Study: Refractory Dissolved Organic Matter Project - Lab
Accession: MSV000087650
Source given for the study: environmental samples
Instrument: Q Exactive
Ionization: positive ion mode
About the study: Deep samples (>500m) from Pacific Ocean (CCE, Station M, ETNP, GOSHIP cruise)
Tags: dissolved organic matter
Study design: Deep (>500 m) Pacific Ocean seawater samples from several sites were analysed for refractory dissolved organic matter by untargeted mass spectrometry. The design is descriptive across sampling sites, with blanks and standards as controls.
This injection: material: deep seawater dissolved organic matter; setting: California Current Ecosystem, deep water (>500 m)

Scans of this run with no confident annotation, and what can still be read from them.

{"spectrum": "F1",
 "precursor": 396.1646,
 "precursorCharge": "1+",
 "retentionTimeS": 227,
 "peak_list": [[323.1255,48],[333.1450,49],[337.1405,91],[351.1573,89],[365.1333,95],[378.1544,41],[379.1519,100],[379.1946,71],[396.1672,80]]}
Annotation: Ion formula probably C19H26NO8+. Another ion of the same compound would help confirm this.

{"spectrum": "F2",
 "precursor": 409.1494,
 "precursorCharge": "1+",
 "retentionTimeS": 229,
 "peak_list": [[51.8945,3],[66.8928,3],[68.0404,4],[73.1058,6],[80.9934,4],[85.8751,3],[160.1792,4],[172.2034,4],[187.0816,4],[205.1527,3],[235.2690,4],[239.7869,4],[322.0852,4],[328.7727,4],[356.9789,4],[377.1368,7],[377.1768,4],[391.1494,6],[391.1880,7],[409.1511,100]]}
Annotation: Composition C20H25O9+; not identified further. This scan alone may not settle the call.

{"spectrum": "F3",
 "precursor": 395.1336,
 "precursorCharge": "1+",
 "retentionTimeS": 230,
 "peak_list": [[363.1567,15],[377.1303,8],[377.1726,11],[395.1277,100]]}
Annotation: Ion formula probably C19H23O9+. This scan alone may not settle the call.

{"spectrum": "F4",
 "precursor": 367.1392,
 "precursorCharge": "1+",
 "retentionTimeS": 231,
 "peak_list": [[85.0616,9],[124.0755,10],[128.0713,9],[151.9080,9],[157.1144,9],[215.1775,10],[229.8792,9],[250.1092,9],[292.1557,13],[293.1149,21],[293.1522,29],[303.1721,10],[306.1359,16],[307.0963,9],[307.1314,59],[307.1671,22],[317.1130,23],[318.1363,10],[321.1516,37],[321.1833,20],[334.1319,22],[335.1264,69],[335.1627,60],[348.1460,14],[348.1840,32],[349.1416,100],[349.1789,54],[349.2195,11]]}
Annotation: Likely metal adduct ion.

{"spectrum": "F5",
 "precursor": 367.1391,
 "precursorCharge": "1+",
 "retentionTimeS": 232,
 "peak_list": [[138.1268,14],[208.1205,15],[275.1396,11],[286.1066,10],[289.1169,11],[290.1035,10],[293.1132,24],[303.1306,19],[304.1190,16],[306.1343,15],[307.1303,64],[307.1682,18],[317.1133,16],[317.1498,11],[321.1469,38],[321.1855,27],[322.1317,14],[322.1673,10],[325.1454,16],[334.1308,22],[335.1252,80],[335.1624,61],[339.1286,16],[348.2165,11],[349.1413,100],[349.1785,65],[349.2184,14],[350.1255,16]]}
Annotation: Likely metal adduct ion.

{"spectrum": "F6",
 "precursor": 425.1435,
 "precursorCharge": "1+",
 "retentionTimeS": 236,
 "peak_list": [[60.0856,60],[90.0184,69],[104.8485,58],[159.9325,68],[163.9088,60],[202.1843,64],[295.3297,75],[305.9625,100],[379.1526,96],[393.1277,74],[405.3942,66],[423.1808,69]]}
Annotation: Ion formula probably C20H25O10+. This scan alone may not settle the call.

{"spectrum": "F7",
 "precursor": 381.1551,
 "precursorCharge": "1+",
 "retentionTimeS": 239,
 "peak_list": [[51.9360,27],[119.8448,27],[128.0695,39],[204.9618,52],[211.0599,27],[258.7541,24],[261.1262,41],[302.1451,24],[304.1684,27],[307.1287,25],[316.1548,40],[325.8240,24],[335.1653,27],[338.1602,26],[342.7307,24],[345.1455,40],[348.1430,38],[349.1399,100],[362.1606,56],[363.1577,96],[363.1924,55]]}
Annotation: Ion formula probably C19H25O8+. This scan alone may not settle the call.

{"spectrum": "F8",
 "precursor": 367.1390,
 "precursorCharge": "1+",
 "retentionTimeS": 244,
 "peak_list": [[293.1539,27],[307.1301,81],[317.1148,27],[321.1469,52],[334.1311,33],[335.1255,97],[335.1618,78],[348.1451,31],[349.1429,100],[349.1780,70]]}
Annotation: Likely metal adduct ion.

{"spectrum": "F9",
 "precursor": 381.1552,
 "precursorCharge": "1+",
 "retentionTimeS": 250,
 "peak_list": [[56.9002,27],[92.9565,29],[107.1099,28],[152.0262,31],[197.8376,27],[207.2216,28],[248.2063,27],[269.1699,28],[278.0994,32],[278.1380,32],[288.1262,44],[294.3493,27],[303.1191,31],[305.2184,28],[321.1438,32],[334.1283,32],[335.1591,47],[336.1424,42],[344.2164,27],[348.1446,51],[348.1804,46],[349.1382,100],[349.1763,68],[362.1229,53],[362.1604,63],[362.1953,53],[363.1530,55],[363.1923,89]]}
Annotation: Ion formula probably C19H25O8+. This scan alone may not settle the call.

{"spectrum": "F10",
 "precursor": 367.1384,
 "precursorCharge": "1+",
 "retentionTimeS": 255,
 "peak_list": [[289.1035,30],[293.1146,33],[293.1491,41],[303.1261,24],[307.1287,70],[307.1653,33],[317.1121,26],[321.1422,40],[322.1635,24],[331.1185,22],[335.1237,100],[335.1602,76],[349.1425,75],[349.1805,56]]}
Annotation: Likely metal adduct ion.

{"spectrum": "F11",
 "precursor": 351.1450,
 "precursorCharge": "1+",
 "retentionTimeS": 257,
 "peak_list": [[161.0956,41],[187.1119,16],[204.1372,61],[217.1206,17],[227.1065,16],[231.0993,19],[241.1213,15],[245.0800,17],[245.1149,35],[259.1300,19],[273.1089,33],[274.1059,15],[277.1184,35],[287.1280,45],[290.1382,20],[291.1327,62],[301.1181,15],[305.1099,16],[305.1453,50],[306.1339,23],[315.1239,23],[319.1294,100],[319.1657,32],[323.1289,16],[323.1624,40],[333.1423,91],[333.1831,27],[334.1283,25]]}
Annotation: Precursor loses 2 H2O to 315.1239, CH2O2 + H2O to 287.1280.

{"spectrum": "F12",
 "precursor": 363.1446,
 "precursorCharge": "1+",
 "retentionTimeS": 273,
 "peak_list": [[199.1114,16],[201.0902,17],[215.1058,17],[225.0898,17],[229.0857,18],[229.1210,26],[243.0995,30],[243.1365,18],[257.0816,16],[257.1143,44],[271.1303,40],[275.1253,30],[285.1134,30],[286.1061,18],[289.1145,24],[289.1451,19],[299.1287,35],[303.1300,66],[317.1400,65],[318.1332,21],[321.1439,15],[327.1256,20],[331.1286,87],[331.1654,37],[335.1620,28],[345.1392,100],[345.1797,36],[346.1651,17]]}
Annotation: Ion formula probably C19H23O7+. Another ion of the same compound would help confirm this.

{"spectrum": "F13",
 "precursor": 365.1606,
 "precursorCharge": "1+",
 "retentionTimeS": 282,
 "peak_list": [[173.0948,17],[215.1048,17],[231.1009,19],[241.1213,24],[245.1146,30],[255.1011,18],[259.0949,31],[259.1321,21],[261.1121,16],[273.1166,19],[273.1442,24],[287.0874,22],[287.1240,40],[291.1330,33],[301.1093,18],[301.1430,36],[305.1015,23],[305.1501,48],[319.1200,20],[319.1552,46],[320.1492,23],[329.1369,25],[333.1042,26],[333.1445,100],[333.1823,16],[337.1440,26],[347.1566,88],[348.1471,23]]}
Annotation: Likely metal adduct ion. This scan alone may not settle the call.

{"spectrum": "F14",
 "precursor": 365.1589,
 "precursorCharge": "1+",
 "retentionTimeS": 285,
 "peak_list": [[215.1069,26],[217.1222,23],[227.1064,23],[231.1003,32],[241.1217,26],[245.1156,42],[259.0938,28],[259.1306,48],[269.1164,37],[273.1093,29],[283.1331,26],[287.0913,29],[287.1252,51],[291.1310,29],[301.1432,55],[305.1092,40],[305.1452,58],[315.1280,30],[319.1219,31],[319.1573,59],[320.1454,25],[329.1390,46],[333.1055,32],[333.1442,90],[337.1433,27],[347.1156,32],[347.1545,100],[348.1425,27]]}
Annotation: Composition C19H25O7+; not identified further. This scan alone may not settle the call.

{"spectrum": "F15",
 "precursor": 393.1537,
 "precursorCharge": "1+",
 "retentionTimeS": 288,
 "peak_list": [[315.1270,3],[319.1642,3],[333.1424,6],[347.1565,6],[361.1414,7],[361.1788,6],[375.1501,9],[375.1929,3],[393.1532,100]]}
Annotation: Ion formula probably C20H25O8+. This scan alone may not settle the call.

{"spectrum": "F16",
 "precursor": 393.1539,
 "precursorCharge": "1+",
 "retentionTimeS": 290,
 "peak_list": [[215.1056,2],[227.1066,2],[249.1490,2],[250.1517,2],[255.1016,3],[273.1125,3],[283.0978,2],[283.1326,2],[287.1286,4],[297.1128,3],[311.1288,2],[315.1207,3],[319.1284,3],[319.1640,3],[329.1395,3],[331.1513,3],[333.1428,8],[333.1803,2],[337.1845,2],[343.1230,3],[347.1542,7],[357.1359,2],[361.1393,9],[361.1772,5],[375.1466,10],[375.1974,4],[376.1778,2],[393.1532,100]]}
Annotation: Composition C20H25O8+; not identified further. This scan alone may not settle the call.

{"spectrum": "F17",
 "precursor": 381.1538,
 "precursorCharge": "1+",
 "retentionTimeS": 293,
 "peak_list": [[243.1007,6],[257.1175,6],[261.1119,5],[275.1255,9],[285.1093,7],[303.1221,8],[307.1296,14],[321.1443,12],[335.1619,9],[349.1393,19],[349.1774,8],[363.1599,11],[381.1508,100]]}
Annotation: Composition C19H25O8+; not identified further. This scan alone may not settle the call.

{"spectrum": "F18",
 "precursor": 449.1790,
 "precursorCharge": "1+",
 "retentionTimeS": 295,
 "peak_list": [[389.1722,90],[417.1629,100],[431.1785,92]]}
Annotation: Ion formula probably C23H29O9+. This scan alone may not settle the call.

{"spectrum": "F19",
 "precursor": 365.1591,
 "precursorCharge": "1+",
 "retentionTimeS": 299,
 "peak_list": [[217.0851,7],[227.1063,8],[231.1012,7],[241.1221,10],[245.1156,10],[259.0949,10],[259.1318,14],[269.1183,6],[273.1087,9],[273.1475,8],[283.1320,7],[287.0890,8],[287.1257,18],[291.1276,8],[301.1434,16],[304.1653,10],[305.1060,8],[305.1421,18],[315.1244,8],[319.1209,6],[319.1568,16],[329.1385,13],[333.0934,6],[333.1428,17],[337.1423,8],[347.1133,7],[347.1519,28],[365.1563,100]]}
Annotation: Likely formula C19H24O7 ([M+H]+, ion C19H25O7+).
